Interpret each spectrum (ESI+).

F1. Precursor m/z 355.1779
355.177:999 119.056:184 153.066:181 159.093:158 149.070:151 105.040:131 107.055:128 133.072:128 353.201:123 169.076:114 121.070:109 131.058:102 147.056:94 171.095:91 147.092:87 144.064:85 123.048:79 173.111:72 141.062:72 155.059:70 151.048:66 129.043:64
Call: Fragments with one fitting formula: 169.076 C11H9N2+, 153.066 C7H9N2O2+. Retention time: 90 s.

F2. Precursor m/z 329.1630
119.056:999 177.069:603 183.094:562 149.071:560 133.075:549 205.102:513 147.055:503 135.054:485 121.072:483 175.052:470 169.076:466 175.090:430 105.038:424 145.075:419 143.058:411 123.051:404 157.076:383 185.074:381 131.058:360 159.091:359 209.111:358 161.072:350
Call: Fragments with one fitting formula: 169.076 C11H9N2+. Retention time: 99 s.

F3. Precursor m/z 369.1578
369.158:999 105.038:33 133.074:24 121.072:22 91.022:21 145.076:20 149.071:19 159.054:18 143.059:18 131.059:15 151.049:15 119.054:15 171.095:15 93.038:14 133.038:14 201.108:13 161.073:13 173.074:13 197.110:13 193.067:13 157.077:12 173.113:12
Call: Fragments with one fitting formula: 145.076 C9H9N2+. Retention time: 105 s.

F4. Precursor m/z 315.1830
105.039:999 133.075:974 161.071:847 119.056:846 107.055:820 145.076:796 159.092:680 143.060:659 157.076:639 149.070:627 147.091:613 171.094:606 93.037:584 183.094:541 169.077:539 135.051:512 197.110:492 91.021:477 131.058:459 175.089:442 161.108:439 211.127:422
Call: Fragments with one fitting formula: 145.076 C9H9N2+. Retention time: 110 s.

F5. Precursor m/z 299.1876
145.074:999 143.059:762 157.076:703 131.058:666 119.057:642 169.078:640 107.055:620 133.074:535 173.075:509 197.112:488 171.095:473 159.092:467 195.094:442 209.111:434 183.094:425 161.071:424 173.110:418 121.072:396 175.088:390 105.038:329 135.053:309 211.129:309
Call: No annotation. Retention time: 122 s.

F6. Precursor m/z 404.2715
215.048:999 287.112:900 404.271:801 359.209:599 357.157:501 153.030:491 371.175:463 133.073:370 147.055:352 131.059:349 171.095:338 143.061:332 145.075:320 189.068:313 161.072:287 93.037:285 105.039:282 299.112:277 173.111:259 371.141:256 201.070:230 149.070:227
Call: Fragments with one fitting formula: 153.030 C6H5N2O3+. Retention time: 129 s.

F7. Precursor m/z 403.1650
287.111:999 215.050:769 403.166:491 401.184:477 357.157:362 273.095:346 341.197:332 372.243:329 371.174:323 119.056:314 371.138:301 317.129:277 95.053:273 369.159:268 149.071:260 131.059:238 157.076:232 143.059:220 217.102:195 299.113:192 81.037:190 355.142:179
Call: Neutral losses: CH4O to 371.138. Retention time: 136 s.

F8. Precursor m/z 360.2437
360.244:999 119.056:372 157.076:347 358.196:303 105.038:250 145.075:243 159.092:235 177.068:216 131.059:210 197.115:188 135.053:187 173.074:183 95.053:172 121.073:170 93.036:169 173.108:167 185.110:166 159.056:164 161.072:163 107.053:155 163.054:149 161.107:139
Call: Fragments with one fitting formula: 161.107 C10H13N2+. Retention time: 140 s.

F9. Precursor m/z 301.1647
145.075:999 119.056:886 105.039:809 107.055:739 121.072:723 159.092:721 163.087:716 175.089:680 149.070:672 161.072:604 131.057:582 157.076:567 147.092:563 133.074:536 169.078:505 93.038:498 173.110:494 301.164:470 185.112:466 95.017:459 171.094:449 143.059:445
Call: Unassigned. Retention time: 143 s.

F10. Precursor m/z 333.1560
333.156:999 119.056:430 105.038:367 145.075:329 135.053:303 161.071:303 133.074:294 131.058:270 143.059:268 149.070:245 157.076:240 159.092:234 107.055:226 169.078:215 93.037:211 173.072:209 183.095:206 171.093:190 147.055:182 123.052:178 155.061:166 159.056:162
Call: Unknown. Retention time: 152 s.

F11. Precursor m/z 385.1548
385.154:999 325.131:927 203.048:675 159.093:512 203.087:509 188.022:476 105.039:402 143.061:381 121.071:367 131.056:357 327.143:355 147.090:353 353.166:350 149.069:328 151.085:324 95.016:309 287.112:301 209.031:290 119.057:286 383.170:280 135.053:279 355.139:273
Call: Not annotated. Retention time: 158 s.

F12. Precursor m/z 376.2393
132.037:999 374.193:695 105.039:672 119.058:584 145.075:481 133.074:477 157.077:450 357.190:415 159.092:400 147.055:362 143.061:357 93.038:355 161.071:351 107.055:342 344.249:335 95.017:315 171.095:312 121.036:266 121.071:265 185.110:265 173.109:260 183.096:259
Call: Unknown. Retention time: 165 s.

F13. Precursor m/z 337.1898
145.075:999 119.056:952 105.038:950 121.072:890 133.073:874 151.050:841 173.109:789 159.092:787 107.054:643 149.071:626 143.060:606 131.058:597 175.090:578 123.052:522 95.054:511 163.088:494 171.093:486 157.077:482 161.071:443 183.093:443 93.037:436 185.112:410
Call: Fragments with one fitting formula: 145.075 C9H9N2+. Retention time: 177 s.

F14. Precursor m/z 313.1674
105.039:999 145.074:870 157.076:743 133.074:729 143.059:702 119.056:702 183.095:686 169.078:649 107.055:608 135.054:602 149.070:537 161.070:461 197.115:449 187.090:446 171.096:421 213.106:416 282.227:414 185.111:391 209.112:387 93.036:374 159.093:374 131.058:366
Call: Unassigned. Retention time: 180 s.

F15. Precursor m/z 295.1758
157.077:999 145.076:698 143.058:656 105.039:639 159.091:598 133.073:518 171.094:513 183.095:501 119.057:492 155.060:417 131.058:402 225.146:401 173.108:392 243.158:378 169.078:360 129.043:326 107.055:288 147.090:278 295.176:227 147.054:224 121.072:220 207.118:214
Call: Fragments with one fitting formula: 145.076 C9H9N2+. Retention time: 185 s.

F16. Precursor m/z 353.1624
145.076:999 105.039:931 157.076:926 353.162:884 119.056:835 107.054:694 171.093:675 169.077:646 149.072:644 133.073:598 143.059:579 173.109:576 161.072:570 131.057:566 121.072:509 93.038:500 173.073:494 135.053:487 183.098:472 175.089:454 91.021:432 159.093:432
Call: Fragments with one fitting formula: 145.076 C9H9N2+. Retention time: 186 s.

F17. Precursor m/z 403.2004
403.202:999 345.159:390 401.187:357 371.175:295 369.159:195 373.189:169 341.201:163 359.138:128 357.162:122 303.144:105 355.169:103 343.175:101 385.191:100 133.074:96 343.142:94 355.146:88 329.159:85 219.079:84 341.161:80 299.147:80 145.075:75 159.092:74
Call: Neutral losses: CH2O to 373.189. Retention time: 187 s.

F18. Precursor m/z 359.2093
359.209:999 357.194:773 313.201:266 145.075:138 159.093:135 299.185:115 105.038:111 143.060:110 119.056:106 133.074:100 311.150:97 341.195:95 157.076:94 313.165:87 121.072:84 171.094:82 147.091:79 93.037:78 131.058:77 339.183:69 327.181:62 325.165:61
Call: Unknown. Retention time: 226 s.

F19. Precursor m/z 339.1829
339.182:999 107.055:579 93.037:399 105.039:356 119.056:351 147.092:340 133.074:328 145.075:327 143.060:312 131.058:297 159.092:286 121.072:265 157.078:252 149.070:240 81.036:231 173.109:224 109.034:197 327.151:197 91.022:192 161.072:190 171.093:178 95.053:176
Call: Fragments with one fitting formula: 145.075 C9H9N2+. Retention time: 229 s.

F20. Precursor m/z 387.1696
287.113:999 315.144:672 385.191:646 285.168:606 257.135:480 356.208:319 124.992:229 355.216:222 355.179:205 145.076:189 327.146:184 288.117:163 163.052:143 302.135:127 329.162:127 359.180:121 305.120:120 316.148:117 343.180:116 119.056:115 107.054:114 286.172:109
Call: Likely calcium adduct ion: CaC18H30NO4Na+. Retention time: 239 s.

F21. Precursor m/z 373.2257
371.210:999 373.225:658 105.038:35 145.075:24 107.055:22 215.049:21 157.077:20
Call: Tentative formulas, best first: C18H34N2O4P+ 0.21. Retention time: 252 s.

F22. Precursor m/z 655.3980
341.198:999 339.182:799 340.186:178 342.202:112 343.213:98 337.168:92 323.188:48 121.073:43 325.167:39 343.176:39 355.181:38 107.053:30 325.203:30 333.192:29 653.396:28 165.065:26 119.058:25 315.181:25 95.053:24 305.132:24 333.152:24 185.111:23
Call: Ion formula probably C40H56NaO6+. Retention time: 268 s.

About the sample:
Sample origin: Sarcophyton glaucum
Instrument: maXis
Strain: S. glaucum clade D
Material: soft coral crude extract
Setting: Short Drop-Off
Extract: dichloromethane-methanol (1:1)
Method: C18 reverse phase, ESI positive, maXis
Latitude and longitude as deposited: 7.27 N, 134.53 E
Title: Sarcophyton coral samples from Palau
